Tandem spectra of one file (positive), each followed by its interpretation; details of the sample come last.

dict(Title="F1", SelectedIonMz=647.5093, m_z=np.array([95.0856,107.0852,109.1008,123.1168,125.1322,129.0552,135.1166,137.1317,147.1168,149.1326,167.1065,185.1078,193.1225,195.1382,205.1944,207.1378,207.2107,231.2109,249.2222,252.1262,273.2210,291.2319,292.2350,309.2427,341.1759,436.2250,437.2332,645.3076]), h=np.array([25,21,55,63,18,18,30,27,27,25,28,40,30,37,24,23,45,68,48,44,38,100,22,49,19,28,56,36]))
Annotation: Small ions: 149.1326 C11H17+, 147.1168 C11H15+, 135.1166 C10H15+, 125.1322 C9H17+, 123.1168 C9H15+, 109.1008 C8H13+, 107.0852 C8H11+, 95.0856 C7H11+. Formula: undetermined. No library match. RT 5.0 min.

dict(Title="F2", SelectedIonMz=598.2986, m_z=np.array([123.0416,181.0842,188.0670,195.0974,223.0921,237.1098,268.0945,269.1005,279.1241,281.1343,301.2109,317.2457,318.2468,319.2223,320.2268,324.1562,371.2188,389.2337,433.2203,434.2220,451.2313,465.2871,466.2922,467.2986,468.3026,508.3032,580.2908,598.2982]), h=np.array([8,9,9,5,5,8,17,8,5,5,5,47,9,28,5,10,6,5,36,6,31,6,96,27,6,9,12,100]), annotation=["","C8H14NaO3+","C9H11NNaO2+","","","C11H18NaO4+","C14H15NNaO3+","","","","","C19H34NaO2+","","","","C18H23NNaO3+","C21H32NaO4+","","","","","","C27H41NNaO4+","C26H43O7+","","C29H43NNaO5+ (loss of C2H2O4)","","C31H45NNaO9+ precursor"])
Annotation: [M+Na]+ of C31H45NO9, probably Viridiofungin B, CCCCCCCC(=O)CCCCCCC=CC(C(=O)NC(Cc1ccccc1)C(=O)O)C(O)(CC(=O)O)C(=O)O. Estimated probability 0.71. RT 5.0 min.
Possible structures for C31H45NO9 [M+Na]+ (probability): 0.71 Viridiofungin B, CCCCCCCC(=O)CCCCCCC=CC(C(=O)NC(Cc1ccccc1)C(=O)O)C(O)(CC(=O)O)C(=O)O; 0.29 not listed

dict(Title="F3", SelectedIonMz=437.2901, m_z=np.array([81.0705,83.0130,83.0865,91.0521,95.0855,97.1006,105.0690,107.0846,109.1018,111.0436,112.0465,119.0854,121.1007,130.0650,133.1010,137.0970,137.1317,139.0386,140.0405,147.1165,149.1312,151.1115,157.0479,161.1338,163.1483,175.1480,245.2258,437.2895]), h=np.array([7,11,7,4,15,7,4,4,11,100,10,5,7,11,9,3,3,69,5,11,5,7,10,6,5,6,6,4]), annotation=["C6H9+","C4H3O2+","","","C7H11+","C7H13+","C8H9+","C8H11+","C8H13+","C6H7O2+","","C9H11+","C9H13+","","C10H13+","","","C7H7O3+","","C11H15+","","C10H15O+","","","C12H19+","C13H19+","C18H29+","C25H41O6+ precursor"])
Annotation: C25H41O6+; most likely C25H40O6 as [M+H]+. No structure assigned. Estimated probability 0.77. RT 5.0 min.

dict(Title="F4", SelectedIonMz=576.3167, m_z=np.array([109.0997,120.0809,121.0839,123.0436,127.1101,149.0601,166.0861,167.0906,181.0831,197.0798,221.1139,223.0953,237.1053,255.1232,279.1188,281.1410,283.1160,311.1472,317.2128,319.2278,347.2235,348.2259,365.2321,466.2974,467.2935,494.2955,512.2965,530.3012]), h=np.array([5,100,7,11,7,10,75,9,5,5,5,5,5,6,5,4,7,5,5,6,58,9,13,27,7,7,9,6]), annotation=["","C8H10N+ phenylalanine immonium","","","","C9H9O2+ from *C(Cc1ccccc1)C(=O)O","C9H12NO2+ from *NC(Cc1ccccc1)C(=O)O","","","C10H13O4+","","C12H15O4+","","C13H19O5+","","","","","","","C24H29NO+•","","C21H33O5+","","","","",""])
Annotation: [M+H]+ of C31H45NO9, probably Viridiofungin B, CCCCCCCC(=O)CCCCCCC=CC(C(=O)NC(Cc1ccccc1)C(=O)O)C(O)(CC(=O)O)C(=O)O. Estimated probability 0.73. RT 5.1 min.
Possible structures for C31H45NO9 [M+H]+ (probability): 0.73 Viridiofungin B, CCCCCCCC(=O)CCCCCCC=CC(C(=O)NC(Cc1ccccc1)C(=O)O)C(O)(CC(=O)O)C(=O)O; 0.27 not listed

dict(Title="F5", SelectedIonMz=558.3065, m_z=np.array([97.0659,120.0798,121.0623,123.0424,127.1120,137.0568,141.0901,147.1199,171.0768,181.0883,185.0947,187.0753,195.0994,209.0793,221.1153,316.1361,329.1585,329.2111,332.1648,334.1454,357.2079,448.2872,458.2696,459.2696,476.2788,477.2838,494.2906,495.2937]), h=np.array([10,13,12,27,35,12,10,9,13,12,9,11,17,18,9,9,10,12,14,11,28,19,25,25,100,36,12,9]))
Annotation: Neutral losses: CH2O2 + H2O to 494.2906. Small ions: 171.0768 C7H11N2O3+, 127.1120 C8H15O+. Formula: undetermined. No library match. RT 5.3 min.

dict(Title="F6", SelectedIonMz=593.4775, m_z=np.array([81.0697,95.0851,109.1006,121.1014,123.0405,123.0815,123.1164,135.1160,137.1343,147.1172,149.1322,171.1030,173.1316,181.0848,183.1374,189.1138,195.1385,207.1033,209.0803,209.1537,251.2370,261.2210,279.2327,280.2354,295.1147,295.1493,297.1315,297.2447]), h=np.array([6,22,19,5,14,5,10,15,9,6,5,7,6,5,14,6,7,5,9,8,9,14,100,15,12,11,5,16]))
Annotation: Tentative composition C36H65O6+. RT 5.4 min.

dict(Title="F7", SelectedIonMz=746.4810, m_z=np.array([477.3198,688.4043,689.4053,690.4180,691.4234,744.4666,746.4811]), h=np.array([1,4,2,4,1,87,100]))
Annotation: Candidate ion formulas, none certain: C40H69NNaO10+ (score 0.22, explains 91%); C35H73NO13P+ (score 0.20, explains 91%). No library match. RT 6.7 min.

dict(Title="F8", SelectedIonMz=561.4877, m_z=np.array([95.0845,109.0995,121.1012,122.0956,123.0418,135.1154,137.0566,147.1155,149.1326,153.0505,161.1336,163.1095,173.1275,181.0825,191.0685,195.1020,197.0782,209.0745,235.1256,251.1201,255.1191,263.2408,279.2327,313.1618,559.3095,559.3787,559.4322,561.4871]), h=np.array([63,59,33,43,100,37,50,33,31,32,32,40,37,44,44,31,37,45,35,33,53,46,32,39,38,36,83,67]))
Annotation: Tentative composition C36H65O4+. RT 7.5 min.

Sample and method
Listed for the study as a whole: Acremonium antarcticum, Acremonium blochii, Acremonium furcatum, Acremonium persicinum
MS platform: impact HD
Preparation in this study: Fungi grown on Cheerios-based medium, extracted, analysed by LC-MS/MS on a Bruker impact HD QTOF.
Medium: Cheerios-based medium
Method: LC-MS/MS, Bruker impact HD
Dataset: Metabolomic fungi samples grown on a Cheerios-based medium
Tags: Metabolomic, fungi, Microbes, Cheerios
Repository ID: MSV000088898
